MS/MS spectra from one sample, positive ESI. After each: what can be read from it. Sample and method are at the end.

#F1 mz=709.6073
70.0651 | 14% <C4H8N+>; 115.0864 | 100% <C5H11N2O+>; 116.0704 | 19% <C5H10NO2+>; 116.0892 | 5%; 133.0969 | 9% <C5H13N2O2+>; 141.0655 | 2%; 159.0761 | 5% <C6H11N2O3+>; 184.0734 | 5%; 361.3206 | 3%; 379.3318 | 5% <C23H43N2O2+>; 380.3167 | 7% <C23H42NO3+>; 381.3204 | 2%; 397.3428 | 3%; 401.3535 | 2%; 419.3636 | 2%; 420.3485 | 6% <C26H46NO3+>; 437.3739 | 2%; 709.6089 | 62% <C42H81N2O6+ (precursor)>
Ion formula probably C42H81N2O6+. RT 17.0 min.
Possible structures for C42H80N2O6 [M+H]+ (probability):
- 44% CCCCCCCCCCCCCCCC(CC(=O)NC(CCCN)C(=O)O)OC(=O)CC(O)CCCCCCCC1CC1CCCCCC
- 56% not listed

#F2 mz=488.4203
190.1586 | 3%; 443.3996 | 8% <C29H51N2O+>; 459.3955 | 5% <C29H51N2O2+>; 461.4101 | 100% <C29H53N2O2+>; 462.4135 | 33%; 463.4175 | 5%; 488.4223 | 11% <C30H54N3O2+ (precursor)>
Ion formula probably C30H54N3O2+. This ion alone may not settle the call. RT 8.6 min.

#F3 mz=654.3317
239.0474 | 5%; 337.0239 | 19%; 393.0869 | 34% <C15H23O8P2+>; 394.0907 | 7%; 525.1810 | 25% <C25H35O8P2+>; 526.1834 | 6%; 581.2434 | 51% <C29H43O8P2+>; 582.2460 | 14%; 637.3059 | 100% <C33H51O8P2+>; 638.3083 | 34%; 639.3128 | 8%
Ion formula probably C33H54NO8P2+. The call may need more than this one scan. RT 15.0 min.
Possible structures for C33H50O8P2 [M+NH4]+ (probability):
- 25% CC(C)(C)c1ccc(OP2(=O)OCC3(CO2)COP(=O)(Oc2ccc(C(C)(C)C)cc2C(C)(C)C)OC3)c(C(C)(C)C)c1
- 75% not listed

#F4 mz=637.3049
83.0491 | 4% <C5H7O+>; 91.0543 | 2%; 133.1009 | 2%; 147.1170 | 17% <C11H15+>; 163.0156 | 3% <C5H8O4P+>; 227.0463 | 2%; 239.0472 | 8%; 295.1095 | 3%; 337.0237 | 58%; 338.0276 | 6%; 393.0864 | 47% <C15H23O8P2+>; 394.0901 | 7%; 469.1173 | 9% <C21H27O8P2+>; 525.1812 | 21% <C25H35O8P2+>; 526.1833 | 6%; 581.2432 | 32% <C29H43O8P2+>; 582.2462 | 9%; 637.3049 | 100% <C33H51O8P2+ (precursor)>
Ion formula probably C33H51O8P2+. RT 15.0 min.
Possible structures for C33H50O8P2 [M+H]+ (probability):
- 47% CC(C)(C)c1ccc(OP2(=O)OCC3(CO2)COP(=O)(Oc2ccc(C(C)(C)C)cc2C(C)(C)C)OC3)c(C(C)(C)C)c1
- 53% not listed

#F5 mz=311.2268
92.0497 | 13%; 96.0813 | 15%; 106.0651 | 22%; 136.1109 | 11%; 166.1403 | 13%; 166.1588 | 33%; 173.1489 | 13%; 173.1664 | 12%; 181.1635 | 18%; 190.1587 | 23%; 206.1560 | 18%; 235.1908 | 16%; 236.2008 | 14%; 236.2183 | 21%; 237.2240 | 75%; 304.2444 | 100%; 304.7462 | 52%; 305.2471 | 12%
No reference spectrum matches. No confident formula. Low-mass fragments fit 166.1588 C11H20N+, 106.0651 C7H8N+, 96.0813 C6H10N+, 92.0497 C6H6N+. RT 8.8 min.

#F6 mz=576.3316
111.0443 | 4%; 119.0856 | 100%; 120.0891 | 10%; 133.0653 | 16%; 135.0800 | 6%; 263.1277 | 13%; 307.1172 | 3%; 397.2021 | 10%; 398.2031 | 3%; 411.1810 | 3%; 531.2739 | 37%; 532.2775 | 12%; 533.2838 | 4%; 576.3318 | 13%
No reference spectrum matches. No confident formula. Precursor loses C2H7N to 531.2739. Low-mass fragments fit 119.0856 C9H11+. RT 14.7 min.

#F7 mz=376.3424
71.0859 | 5% <C5H11+>; 81.0699 | 5% <C6H9+>; 85.1010 | 8% <C6H13+>; 95.0856 | 15% <C7H11+>; 97.1013 | 6% <C7H13+>; 109.1015 | 12% <C8H13+>; 123.1164 | 7% <C9H15+>; 267.2681 | 68% <C18H35O+>; 268.2721 | 12%; 285.2799 | 7% <C18H37O2+>; 341.3047 | 100% <C21H41O3+>; 342.3081 | 24%; 359.3158 | 20% <C21H43O4+>; 360.3180 | 5%
Likely the lipid MG 18:0 (C21H42O4, [M+NH4]+). RT 15.5 min.

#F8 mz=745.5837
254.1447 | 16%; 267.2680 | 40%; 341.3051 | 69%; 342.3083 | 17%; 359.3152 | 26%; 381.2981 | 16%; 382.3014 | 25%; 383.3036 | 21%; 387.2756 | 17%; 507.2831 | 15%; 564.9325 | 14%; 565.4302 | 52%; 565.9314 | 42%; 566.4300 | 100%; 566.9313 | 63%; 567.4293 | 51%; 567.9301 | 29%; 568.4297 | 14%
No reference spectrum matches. No confident formula. RT 15.5 min.

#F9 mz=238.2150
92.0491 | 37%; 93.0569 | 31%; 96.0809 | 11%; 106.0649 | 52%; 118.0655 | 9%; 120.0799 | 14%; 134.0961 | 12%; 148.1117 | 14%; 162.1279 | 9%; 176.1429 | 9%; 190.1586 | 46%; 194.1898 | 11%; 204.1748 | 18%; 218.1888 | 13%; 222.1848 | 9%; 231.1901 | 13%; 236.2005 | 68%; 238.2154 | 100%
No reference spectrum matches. Formula candidates: C15H28NO+, score 0.37. Low-mass fragments fit 96.0809 C6H10N+. RT 8.5 min.

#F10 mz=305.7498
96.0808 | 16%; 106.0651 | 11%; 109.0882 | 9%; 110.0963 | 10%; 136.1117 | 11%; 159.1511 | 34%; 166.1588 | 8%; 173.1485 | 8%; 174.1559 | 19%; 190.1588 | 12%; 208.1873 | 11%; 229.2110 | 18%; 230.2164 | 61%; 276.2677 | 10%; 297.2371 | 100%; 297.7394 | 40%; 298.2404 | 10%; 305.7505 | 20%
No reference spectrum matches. No confident formula. Low-mass fragments fit 96.0808 C6H10N+. RT 8.6 min.

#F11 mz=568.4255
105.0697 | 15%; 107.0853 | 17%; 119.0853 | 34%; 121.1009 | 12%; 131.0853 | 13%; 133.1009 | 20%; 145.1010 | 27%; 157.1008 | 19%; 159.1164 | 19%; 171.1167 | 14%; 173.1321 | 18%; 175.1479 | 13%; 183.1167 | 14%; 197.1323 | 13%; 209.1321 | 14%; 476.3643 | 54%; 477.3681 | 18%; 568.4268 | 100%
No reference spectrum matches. No confident formula. Low-mass fragments fit 173.1321 C13H17+, 171.1167 C13H15+, 159.1164 C12H15+, 157.1008 C12H13+, 145.1010 C11H13+, 133.1009 C10H13+, 131.0853 C10H11+, 121.1009 C9H13+, 119.0853 C9H11+, 107.0853 C8H11+, 105.0697 C8H9+. RT 16.6 min.

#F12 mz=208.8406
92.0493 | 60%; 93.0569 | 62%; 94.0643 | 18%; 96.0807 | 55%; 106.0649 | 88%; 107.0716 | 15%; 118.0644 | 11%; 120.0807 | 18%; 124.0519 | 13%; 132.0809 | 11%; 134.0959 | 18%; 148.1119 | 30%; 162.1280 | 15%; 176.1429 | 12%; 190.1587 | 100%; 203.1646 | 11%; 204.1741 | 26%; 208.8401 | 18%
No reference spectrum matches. No confident formula. RT 8.4 min.

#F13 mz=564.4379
97.1011 | 7% <C7H13+>; 98.9843 | 62% <H4O4P+>; 109.1012 | 6% <C8H13+>; 142.0264 | 5% <C2H9NO4P+>; 155.0109 | 7% <C3H8O5P+>; 173.0209 | 28% <C3H10O6P+>; 267.2686 | 9% <C18H35O+>; 341.3056 | 15% <C21H41O3+>; 386.2766 | 9%; 387.2758 | 35%; 387.7776 | 14%; 388.2752 | 15%; 521.3972 | 22% <C28H58O6P+>; 522.4003 | 7%; 546.4285 | 18% <C30H61NO5P+>; 547.4312 | 7%; 562.4232 | 12%; 564.4391 | 100% <C30H63NO6P+ (precursor)>
Tentatively the lipid LPE O-25:1 (C30H62NO6P, [M+H]+). RT 15.7 min.

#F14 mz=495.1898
83.0492 | 22% <C5H7O+>; 113.0003 | 4%; 124.9996 | 5% <C2H6O4P+>; 127.0158 | 17%; 147.1170 | 4% <C11H15+>; 165.0312 | 6%; 175.0153 | 6%; 179.0467 | 4%; 181.0260 | 38%; 184.0729 | 38%; 189.0305 | 9%; 190.1592 | 4% <C13H20N+>; 195.0417 | 23%; 227.0463 | 12%; 313.1205 | 12%; 369.1826 | 8%; 439.1286 | 13% <C20H20N6O4P+>; 495.1909 | 100% <C24H28N6O4P+ (precursor)>
Ion formula probably C24H28N6O4P+. This ion alone may not settle the call. RT 8.9 min.

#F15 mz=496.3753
71.0726 | 2%; 85.1014 | 1%; 86.0966 | 18% <C5H12N+>; 98.9846 | 3%; 104.1071 | 97% <C5H14NO+>; 105.1106 | 5%; 124.9998 | 27% <C2H6O4P+>; 166.0631 | 6% <C5H13NO3P+>; 184.0734 | 45% <C5H15NO4P+>; 185.0762 | 3%; 239.2375 | 2%; 313.2731 | 5% <C19H37O3+>; 314.2773 | 2%; 331.2844 | 2%; 355.3217 | 2%; 496.3762 | 100% <C25H55NO6P+ (precursor)>
Likely the lipid LPC O-17:0 (C25H54NO6P, [M+H]+). RT 11.0 min.

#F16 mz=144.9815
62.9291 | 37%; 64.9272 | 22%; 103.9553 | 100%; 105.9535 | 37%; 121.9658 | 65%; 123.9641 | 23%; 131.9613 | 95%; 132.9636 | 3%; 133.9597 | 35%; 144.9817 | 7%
Likely inorganic or metal-containing ion. RT 17.5 min.

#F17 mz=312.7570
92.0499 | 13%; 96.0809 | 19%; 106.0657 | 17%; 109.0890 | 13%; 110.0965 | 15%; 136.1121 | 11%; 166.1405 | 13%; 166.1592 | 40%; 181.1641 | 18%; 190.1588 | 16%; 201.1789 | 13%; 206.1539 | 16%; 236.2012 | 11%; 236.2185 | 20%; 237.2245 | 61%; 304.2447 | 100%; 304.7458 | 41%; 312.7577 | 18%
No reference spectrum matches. No confident formula. Low-mass fragments fit 110.0965 C7H12N+, 106.0657 C7H8N+, 96.0809 C6H10N+, 92.0499 C6H6N+. RT 8.8 min.

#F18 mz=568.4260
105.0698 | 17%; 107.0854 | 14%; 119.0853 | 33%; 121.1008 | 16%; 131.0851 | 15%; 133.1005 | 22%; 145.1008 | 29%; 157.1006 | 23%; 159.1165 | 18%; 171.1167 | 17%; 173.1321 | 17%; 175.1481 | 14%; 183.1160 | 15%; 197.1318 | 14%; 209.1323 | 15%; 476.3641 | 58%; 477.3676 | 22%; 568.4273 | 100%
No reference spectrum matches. No confident formula. Low-mass fragments fit 173.1321 C13H17+, 171.1167 C13H15+, 159.1165 C12H15+, 157.1006 C12H13+, 145.1008 C11H13+, 131.0851 C10H11+, 121.1008 C9H13+, 119.0853 C9H11+, 107.0854 C8H11+, 105.0698 C8H9+. RT 17.2 min.

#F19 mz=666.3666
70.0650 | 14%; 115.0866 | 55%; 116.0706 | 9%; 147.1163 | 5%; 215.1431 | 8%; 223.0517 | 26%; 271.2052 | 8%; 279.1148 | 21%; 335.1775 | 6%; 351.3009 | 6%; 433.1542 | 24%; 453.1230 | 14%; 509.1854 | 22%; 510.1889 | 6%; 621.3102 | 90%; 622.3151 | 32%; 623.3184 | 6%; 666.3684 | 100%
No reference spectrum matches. No confident formula. Precursor loses C2H7N to 621.3102. Low-mass fragments fit 147.1163 C11H15+, 116.0706 C5H10NO2+, 115.0866 C5H11N2O+, 70.0650 C4H8N+. Often a marker: 70.0650 (proline immonium); isomers are possible. RT 17.0 min.

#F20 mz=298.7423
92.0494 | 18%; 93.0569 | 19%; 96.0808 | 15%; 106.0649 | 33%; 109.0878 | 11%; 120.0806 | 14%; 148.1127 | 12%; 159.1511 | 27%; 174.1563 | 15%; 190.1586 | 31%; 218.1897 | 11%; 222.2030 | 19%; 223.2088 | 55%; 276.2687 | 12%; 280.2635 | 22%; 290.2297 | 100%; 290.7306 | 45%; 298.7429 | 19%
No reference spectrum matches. No confident formula. Low-mass fragments fit 96.0808 C6H10N+, 92.0494 C6H6N+. RT 8.4 min.

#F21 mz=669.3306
83.0496 | 14% <C5H7O+>; 126.0318 | 22%; 147.1166 | 5% <C11H15+>; 181.0260 | 53% <C5H10O5P+>; 189.0312 | 13% <C7H10O4P+>; 227.0474 | 8%; 245.0937 | 9% <C11H18O4P+>; 283.1097 | 14%; 313.1204 | 26%; 369.1832 | 46% <C19H30O5P+>; 370.1870 | 11%; 557.2069 | 8% <C26H39O9P2+>; 613.2708 | 8% <C30H47O9P2+>; 622.0275 | 15%; 632.4797 | 6%; 650.4922 | 10%; 651.4929 | 5%; 669.3315 | 100% <C34H55O9P2+ (precursor)>
Ion formula probably C34H55O9P2+. RT 14.8 min.

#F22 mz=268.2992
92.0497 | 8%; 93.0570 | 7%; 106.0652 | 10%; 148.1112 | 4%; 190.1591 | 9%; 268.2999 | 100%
Ion formula C18H38N+; adduct and structure open. This ion alone may not settle the call. RT 9.5 min.

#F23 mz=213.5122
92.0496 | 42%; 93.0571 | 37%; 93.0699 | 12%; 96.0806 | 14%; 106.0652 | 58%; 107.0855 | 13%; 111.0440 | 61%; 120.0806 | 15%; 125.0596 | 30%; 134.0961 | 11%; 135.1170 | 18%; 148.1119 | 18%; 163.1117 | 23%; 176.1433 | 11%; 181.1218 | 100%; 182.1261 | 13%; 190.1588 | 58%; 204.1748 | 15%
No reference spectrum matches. No confident formula. RT 8.7 min.

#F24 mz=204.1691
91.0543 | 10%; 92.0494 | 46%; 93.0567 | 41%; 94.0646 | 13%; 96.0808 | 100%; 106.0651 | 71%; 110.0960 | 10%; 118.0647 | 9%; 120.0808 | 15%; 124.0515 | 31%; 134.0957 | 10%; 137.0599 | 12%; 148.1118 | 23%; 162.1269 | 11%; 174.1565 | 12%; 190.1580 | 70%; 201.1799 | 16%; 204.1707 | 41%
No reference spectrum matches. No confident formula. RT 8.5 min.

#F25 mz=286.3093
69.0699 | 2%; 83.0855 | 3%; 97.1012 | 3%; 111.1164 | 1%; 268.2997 | 100% <C18H38N+>; 269.3031 | 19%; 270.3066 | 2%; 286.3102 | 64% <C18H40NO+ (precursor)>
[M+H]+ of C18H39NO; a weak lead is 1-aminooctadecan-4-ol, CCCCCCCCCCCCCCC(O)CCCN or something close to it. RT 9.5 min.

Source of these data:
Species: Xestospongia (sponge)
Preparation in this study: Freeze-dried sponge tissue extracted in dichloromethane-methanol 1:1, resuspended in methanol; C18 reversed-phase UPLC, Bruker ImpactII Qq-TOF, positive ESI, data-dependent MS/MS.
Sample metadata: method: C18 reversed phase, positive ESI, Bruker ImpactII Qq-TOF; setting: Solomon Islands; extract: dichloromethane-methanol (1:1); material: frozen sponge tissue
Title: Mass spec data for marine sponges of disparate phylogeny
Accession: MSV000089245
